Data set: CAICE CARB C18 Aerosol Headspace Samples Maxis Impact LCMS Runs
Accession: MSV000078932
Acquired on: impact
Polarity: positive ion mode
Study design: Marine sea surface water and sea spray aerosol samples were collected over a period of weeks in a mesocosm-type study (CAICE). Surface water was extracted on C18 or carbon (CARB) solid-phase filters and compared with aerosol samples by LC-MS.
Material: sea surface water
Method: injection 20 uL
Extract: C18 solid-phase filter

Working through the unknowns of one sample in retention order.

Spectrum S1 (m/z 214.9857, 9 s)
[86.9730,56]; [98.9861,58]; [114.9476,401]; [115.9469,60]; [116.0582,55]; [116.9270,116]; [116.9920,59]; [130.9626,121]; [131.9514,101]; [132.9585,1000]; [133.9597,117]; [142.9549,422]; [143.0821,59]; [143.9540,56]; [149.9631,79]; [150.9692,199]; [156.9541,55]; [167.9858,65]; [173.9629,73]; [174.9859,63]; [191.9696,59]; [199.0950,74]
Likely inorganic or metal-containing ion. Estimated probability 0.80.

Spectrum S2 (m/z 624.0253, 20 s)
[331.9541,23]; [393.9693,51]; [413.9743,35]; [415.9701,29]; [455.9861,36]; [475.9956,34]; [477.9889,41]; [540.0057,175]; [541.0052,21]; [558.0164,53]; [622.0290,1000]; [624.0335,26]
Likely inorganic or metal-containing ion. This scan alone may not settle the call. Estimated probability 0.78.

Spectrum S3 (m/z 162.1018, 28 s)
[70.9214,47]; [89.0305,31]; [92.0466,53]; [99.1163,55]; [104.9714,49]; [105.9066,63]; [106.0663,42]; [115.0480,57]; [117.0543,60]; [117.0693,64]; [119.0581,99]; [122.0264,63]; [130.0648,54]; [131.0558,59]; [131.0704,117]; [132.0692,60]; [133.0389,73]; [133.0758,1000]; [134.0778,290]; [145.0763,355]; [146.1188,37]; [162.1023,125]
Ion C9H12N3+, likely [M+H]+ of C9H11N3; structure open. This scan alone may not settle the call. Estimated probability 0.88.
Peak formulas, by exact mass: 162.1023: C9H12N3+ precursor; 145.0763: C9H9N2+; 133.0758: C8H9N2+; 106.0663: C7H8N+

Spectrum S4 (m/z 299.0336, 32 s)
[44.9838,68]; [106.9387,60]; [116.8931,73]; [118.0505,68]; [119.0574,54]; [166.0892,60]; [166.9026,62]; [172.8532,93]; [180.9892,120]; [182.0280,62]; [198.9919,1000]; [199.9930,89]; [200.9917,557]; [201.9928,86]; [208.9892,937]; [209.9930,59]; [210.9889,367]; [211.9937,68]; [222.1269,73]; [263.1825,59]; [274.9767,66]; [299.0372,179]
No formula scored well. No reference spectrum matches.

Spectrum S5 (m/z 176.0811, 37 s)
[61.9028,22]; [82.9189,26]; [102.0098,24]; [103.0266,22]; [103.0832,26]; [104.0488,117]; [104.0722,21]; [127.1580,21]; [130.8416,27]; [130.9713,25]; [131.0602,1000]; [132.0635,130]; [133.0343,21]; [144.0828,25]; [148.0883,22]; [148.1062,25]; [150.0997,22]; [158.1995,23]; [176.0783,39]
Best ion formula, uncertain: C9H10N3O+. This spectrum alone may not be enough to confirm it. Estimated probability 0.62.
Structure candidates for C9H9N3O [M+H]+, most likely first: N-(1H-benzimidazol-2-ylmethyl)formamide, O=CNCc1nc2ccccc2[nH]1 (0.24); something else (0.76)
Peak formulas, by exact mass: 131.0602: C8H7N2+; 104.0488: C7H6N+

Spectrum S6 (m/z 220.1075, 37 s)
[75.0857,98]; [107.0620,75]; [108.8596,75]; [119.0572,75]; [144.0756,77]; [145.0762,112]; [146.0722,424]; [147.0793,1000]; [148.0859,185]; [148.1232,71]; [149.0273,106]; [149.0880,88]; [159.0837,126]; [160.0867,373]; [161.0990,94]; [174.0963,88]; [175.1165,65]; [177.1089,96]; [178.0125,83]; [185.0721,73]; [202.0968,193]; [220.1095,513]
Ion C11H14N3O2+, likely [M+H]+ of C11H13N3O2; structure open. Estimated probability 0.79.
Peak formulas, by exact mass: 220.1095: C11H14N3O2+ precursor; 202.0968: C11H12N3O+; 185.0721: C11H9N2O+; 160.0867: C9H10N3+; 148.0859: C8H10N3+; 146.0722: C8H8N3+; 145.0762: C9H9N2+; 144.0756: C5H10N3O2+; 107.0620: C6H7N2+

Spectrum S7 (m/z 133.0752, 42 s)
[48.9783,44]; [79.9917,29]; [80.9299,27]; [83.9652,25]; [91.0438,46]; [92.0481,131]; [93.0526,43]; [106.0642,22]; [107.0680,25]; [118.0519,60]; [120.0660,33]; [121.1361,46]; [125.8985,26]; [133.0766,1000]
Best ion formula, uncertain: C8H9N2+.

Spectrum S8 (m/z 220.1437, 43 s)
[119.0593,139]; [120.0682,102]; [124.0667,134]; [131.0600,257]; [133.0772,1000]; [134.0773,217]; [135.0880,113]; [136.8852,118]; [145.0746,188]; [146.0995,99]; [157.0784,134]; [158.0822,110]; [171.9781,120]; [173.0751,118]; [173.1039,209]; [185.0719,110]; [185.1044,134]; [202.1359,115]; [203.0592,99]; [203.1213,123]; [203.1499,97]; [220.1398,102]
Ion C12H18N3O+, likely [M+H]+ of C12H17N3O; structure open. Estimated probability 0.85.
Structure candidates for C12H17N3O [M+H]+, most likely first: Cimaterol, CC(C)NCC(O)c1ccc(N)c(C#N)c1 (0.16); something else (0.84)
Peak formulas, by exact mass: 202.1359: C12H16N3+; 145.0746: C9H9N2+; 133.0772: C8H9N2+; 131.0600: C8H7N2+; 119.0593: C7H7N2+

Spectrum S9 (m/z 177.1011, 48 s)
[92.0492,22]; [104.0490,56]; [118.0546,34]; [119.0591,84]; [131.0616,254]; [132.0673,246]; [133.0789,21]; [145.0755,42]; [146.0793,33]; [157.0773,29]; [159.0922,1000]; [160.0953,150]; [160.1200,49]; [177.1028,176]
Ion C10H13N2O+, likely [M+H]+ of C10H12N2O; structure open. This scan alone may not settle the call. Estimated probability 0.84.
Structure candidates for C10H12N2O [M+H]+, most likely first: 3-(1H-benzimidazol-2-yl)propan-1-ol, OCCCc1nc2ccccc2[nH]1 (0.37); something else (0.63)
Peak formulas, by exact mass: 177.1028: C10H13N2O+ precursor; 159.0922: C10H11N2+; 145.0755: C9H9N2+; 131.0616: C8H7N2+; 119.0591: C7H7N2+; 104.0490: C7H6N+

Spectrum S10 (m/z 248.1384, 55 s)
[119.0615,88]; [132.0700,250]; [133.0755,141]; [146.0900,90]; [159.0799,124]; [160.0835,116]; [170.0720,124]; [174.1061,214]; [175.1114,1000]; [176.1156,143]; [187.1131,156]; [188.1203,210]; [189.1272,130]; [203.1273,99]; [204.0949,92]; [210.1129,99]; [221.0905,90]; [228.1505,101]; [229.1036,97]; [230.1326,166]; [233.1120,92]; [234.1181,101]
Best ion formula, uncertain: C13H18N3O2+. Estimated probability 0.61.
Peak formulas, by exact mass: 175.1114: C12H15O+; 170.0720: C10H8N3+; 159.0799: C11H11O+; 133.0755: C8H9N2+; 119.0615: C7H7N2+

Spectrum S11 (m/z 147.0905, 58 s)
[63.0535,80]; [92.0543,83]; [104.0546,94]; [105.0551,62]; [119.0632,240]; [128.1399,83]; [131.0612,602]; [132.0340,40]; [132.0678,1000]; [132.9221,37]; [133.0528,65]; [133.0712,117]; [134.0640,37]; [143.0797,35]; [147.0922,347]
Tentative formulas, best first: C9H11N2+, score 0.60. If right, neutral C9H10N2, [M+H]+. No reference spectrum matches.

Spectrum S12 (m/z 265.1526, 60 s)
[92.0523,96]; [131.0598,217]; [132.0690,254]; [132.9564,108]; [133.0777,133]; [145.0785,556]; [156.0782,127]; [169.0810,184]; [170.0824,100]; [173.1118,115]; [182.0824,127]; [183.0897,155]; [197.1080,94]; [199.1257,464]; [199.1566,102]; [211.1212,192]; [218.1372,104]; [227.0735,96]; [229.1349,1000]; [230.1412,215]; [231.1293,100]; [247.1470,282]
Best ion formula, uncertain: C14H21N2O3+. Estimated probability 0.54.
Peak formulas, by exact mass: 247.1470: C14H19N2O2+; 229.1349: C14H17N2O+; 211.1212: C14H15N2+; 197.1080: C13H13N2+; 182.0824: C9H12NO3+; 170.0824: C8H12NO3+; 133.0777: C8H9N2+; 131.0598: C8H7N2+

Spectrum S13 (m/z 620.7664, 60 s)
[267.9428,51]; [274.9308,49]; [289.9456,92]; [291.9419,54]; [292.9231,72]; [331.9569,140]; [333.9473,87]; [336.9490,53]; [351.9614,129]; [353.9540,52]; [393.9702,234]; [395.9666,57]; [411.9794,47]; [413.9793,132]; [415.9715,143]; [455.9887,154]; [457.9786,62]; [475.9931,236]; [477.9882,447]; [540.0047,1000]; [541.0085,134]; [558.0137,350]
Likely inorganic or metal-containing ion. Estimated probability 0.80.

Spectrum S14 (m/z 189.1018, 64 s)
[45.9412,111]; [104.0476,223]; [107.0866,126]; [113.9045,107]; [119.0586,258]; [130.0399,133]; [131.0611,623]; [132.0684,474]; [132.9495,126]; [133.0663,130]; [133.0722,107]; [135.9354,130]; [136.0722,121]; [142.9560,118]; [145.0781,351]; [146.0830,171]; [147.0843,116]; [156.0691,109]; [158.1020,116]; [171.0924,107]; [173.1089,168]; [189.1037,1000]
Ion C11H13N2O+, likely [M+H]+ of C11H12N2O; structure open.

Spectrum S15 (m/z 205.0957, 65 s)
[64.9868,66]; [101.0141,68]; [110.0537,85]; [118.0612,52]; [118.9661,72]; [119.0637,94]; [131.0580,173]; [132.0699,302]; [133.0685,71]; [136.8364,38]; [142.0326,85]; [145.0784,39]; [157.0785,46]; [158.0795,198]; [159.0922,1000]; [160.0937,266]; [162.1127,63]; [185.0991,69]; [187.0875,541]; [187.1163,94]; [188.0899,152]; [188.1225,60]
Ion C11H13N2O2+, likely [M+H]+ of C11H12N2O2; structure open. This scan alone may not settle the call. Estimated probability 0.74.
Structure candidates for C11H12N2O2 [M+H]+, most likely first: 4-(1H-benzimidazol-2-yl)butanoic acid, O=C(O)CCCc1nc2ccccc2[nH]1 (0.18); 4-(1H-pyrrolo[3,2-c]pyridin-4-yl)butanoic acid, O=C(O)CCCc1nccc2[nH]ccc12 (0.03); something else (0.79)
Peak formulas, by exact mass: 187.0875: C11H11N2O+; 159.0922: C10H11N2+

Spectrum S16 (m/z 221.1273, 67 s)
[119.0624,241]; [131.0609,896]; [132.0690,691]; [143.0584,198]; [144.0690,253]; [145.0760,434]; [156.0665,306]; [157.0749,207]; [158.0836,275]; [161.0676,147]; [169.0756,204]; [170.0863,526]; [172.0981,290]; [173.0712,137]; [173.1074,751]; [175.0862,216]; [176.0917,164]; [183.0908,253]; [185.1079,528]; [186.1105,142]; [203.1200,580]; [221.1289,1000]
Best ion formula, uncertain: C12H17N2O2+. Estimated probability 0.73.
Peak formulas, by exact mass: 221.1289: C12H17N2O2+ precursor; 203.1200: C12H15N2O+; 185.1079: C12H13N2+; 175.0862: C10H11N2O+; 173.1074: C11H13N2+; 173.0712: C10H9N2O+; 169.0756: C11H9N2+; 157.0749: C10H9N2+; 145.0760: C9H9N2+; 131.0609: C8H7N2+

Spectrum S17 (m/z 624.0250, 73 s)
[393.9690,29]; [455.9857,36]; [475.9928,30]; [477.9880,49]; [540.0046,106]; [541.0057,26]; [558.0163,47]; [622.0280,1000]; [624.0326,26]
Likely inorganic or metal-containing ion. This scan alone may not settle the call. Estimated probability 0.54.

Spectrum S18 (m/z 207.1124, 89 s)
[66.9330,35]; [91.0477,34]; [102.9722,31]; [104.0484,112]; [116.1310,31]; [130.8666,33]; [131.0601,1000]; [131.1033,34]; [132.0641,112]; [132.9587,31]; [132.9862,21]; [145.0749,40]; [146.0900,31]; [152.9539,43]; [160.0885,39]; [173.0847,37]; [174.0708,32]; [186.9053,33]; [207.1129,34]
Ion C11H15N2O2+, likely [M+H]+ of C11H14N2O2; structure open. This scan alone may not settle the call. Estimated probability 0.73.
Peak formulas, by exact mass: 207.1129: C11H15N2O2+ precursor; 145.0749: C9H9N2+; 131.0601: C8H7N2+; 104.0484: C7H6N+

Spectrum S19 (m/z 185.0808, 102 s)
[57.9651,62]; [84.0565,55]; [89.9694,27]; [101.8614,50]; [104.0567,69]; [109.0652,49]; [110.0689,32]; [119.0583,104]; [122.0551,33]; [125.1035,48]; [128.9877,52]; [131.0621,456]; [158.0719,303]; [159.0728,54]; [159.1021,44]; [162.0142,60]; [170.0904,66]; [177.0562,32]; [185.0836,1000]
Ion C10H9N4+, likely [M+H]+ of C10H8N4; structure open. This scan alone may not settle the call. Estimated probability 0.79.
Structure candidates for C10H8N4 [M+H]+, most likely first: Glu-P-2, Nc1ccc2nc3ccccn3c2n1 (0.32); N#Cc1cnn(-c2ccccc2)c1N (0.07); something else (0.61)
Peak formulas, by exact mass: 185.0836: C10H9N4+ precursor; 158.0719: C9H8N3+; 131.0621: C8H7N2+

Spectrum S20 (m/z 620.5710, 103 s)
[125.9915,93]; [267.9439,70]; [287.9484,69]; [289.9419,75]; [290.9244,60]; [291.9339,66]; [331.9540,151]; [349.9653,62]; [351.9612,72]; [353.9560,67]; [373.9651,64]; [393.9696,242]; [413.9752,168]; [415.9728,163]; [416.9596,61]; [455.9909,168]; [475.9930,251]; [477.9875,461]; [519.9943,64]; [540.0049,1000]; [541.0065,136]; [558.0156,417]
Likely inorganic or metal-containing ion. Estimated probability 0.80.

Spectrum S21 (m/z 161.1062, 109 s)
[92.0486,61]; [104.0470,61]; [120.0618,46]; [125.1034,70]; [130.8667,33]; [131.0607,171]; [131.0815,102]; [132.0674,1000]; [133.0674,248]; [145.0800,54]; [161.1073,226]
[M+H]+ of C10H12N2, probably 2-propyl-1H-benzimidazole, CCCc1nc2ccccc2[nH]1. This scan alone may not settle the call. Estimated probability 0.76.
Structure candidates for C10H12N2 [M+H]+, most likely first: 2-propyl-1H-benzimidazole, CCCc1nc2ccccc2[nH]1 (0.76); something else (0.24)
Peak formulas, by exact mass: 161.1073: C10H13N2+ precursor; 131.0607: C8H7N2+; 92.0486: C6H6N+

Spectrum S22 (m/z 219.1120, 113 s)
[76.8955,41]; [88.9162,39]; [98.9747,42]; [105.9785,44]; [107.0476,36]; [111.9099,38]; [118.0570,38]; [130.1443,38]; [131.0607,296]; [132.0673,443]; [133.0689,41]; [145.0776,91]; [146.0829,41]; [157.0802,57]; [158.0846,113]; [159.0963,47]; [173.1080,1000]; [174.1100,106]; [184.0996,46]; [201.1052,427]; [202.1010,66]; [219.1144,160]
Ion C12H15N2O2+, likely [M+H]+ of C12H14N2O2; structure open. This scan alone may not settle the call. Estimated probability 0.82.
Peak formulas, by exact mass: 219.1144: C12H15N2O2+ precursor; 173.1080: C11H13N2+; 145.0776: C9H9N2+; 131.0607: C8H7N2+
